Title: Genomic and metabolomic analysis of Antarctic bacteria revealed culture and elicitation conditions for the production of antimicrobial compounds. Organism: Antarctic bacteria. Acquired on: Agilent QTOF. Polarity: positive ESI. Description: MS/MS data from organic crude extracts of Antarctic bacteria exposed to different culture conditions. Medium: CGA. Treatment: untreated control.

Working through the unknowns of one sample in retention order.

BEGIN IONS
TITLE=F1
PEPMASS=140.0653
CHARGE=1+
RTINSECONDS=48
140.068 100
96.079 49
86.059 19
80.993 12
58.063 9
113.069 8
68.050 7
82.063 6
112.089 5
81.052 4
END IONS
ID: Neutral losses: C3H9N to 80.993.

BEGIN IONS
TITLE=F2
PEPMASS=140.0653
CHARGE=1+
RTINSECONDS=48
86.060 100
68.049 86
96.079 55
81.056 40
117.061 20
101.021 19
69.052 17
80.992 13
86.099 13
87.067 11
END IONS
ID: Neutral losses: C3H9N to 80.992.

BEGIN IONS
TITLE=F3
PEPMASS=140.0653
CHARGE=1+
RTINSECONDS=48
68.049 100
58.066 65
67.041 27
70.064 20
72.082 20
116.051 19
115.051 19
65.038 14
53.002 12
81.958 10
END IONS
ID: No confident match or formula.
